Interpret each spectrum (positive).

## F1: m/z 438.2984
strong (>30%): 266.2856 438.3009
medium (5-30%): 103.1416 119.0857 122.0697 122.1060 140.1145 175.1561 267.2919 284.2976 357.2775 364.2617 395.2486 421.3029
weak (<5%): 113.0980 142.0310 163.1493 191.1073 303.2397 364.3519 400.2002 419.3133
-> Tentative composition C21H45NO6P+. Retention time: 7.8 min.
Peak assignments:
- 119.0857: C9H11+
- 163.1493: C12H19+
- 191.1073: C12H15O2+
- 266.2856: C18H36N+
- 364.2617: C18H39NO4P+
- 438.3009: C21H45NO6P+ precursor

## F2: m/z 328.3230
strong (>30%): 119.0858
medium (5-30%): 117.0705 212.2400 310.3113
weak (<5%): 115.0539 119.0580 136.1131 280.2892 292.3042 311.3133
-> Tentative composition C20H42NO2+. Retention time: 7.9 min.
Peak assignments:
- 119.0858: C9H11+
- 310.3113: C20H40NO+

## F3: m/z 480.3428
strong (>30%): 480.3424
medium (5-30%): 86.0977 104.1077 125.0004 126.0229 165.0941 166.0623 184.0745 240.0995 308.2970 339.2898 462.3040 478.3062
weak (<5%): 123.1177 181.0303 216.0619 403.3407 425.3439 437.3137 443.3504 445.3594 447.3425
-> Tentative composition C24H51NO6P+. Retention time: 7.9 min.

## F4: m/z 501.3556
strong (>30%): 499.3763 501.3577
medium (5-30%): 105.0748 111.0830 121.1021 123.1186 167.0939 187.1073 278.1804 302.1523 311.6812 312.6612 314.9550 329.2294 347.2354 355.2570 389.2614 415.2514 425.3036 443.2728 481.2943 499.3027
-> Tentative composition C29H50NaO5+. This ion alone may not settle the call. Retention time: 7.9 min.

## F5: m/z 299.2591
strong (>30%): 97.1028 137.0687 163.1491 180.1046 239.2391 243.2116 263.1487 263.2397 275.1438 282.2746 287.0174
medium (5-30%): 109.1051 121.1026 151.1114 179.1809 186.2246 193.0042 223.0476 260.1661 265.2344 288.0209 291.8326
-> Tentative composition C18H35O3+. Retention time: 7.9 min.

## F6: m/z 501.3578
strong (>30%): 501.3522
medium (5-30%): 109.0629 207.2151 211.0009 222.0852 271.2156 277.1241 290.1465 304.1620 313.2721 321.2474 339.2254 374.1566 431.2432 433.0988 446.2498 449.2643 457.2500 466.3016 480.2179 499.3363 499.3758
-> Tentative composition C29H50NaO5+. This ion alone may not settle the call. Retention time: 7.9 min.

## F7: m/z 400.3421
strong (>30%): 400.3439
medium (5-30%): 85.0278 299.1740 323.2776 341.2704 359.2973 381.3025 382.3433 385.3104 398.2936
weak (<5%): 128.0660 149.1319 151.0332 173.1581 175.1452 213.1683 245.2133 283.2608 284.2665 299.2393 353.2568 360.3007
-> Tentative composition C23H46NO4+. Retention time: 7.9 min.

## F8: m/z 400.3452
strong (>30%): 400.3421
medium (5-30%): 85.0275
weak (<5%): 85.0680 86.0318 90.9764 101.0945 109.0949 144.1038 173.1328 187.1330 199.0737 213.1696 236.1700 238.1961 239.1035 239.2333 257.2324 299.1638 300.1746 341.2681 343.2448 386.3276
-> Tentative composition C23H46NO4+. Likely class: Fatty Acyls. Retention time: 8.0 min.
Peak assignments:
- 85.0275: C4H5O2+
- 101.0945: C6H13O+
- 173.1328: C13H17+
- 187.1330: C10H19O3+
- 341.2681: C20H37O4+
- 386.3276: C22H44NO4+
- 400.3421: C23H46NO4+ precursor

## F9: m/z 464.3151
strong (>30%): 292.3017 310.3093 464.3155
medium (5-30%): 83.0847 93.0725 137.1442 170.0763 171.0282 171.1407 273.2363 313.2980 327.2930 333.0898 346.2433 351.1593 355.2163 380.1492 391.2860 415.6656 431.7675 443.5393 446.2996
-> A weak lead: LPE O-18:2, C23H46NO6P, [M+H]+. A better scan would help confirm this. Retention time: 8.0 min.
Peak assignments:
- 83.0847: C6H11+
- 292.3017: C20H38N+
- 310.3093: C20H40NO+
- 446.2996: C23H45NO5P+
- 464.3155: C23H47NO6P+ precursor

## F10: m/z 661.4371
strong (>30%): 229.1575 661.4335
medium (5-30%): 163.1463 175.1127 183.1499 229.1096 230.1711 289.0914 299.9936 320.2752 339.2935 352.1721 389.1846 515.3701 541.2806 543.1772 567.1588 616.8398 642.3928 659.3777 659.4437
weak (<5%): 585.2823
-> Tentative composition C36H61N4O5S+. A better scan would help confirm this. Retention time: 8.0 min.
Peak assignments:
- 163.1463: C12H19+
- 175.1127: C12H15O+
- 183.1499: C10H19N2O+
- 229.1575: C16H21O+
- 320.2752: C16H38N3OS+
- 661.4335: C36H61N4O5S+ precursor

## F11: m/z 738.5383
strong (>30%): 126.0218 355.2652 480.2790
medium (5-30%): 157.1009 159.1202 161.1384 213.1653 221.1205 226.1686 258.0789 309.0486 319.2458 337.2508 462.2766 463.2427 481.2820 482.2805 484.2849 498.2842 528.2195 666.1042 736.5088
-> Small ions: 161.1384 C6H17N4O+. Retention time: 8.0 min.

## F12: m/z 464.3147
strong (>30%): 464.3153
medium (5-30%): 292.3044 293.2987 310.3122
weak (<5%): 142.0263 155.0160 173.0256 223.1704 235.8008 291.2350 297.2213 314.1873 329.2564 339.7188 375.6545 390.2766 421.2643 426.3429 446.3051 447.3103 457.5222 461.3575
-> Tentative composition C23H47NO6P+. Retention time: 8.0 min.

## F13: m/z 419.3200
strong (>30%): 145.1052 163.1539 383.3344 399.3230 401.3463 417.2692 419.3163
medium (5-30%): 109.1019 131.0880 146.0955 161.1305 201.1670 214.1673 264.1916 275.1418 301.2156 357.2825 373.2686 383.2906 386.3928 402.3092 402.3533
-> Tentative composition C26H43O4+. A better scan would help confirm this. Much of the strong signal is not assigned to this ion. Retention time: 8.0 min.

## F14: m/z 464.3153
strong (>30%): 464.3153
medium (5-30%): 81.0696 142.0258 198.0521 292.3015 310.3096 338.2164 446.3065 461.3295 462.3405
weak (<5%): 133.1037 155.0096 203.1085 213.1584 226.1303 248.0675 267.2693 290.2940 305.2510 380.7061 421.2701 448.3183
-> Tentative composition C23H47NO6P+. Retention time: 8.0 min.
Peak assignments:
- 81.0696: C6H9+
- 142.0258: C2H9NO4P+
- 155.0096: C3H8O5P+
- 198.0521: C5H13NO5P+
- 203.1085: C13H15O2+
- 248.0675: C9H15NO5P+
- 267.2693: C18H35O+
- 292.3015: C20H38N+
- 310.3096: C20H40NO+
- 421.2701: C21H42O6P+
- 446.3065: C23H45NO5P+
- 464.3153: C23H47NO6P+ precursor

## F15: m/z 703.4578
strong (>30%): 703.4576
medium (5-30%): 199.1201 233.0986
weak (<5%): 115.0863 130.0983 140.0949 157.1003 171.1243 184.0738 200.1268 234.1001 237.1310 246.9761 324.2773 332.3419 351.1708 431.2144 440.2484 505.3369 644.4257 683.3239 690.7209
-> Small ions: 115.0863 C5H11N2O+. Retention time: 8.1 min.

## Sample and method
Organism or sample type: Mus musculus
Acquired on: maXis
Preparation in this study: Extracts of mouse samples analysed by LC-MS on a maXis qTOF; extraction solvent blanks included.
Model: MUP-uPA
Project: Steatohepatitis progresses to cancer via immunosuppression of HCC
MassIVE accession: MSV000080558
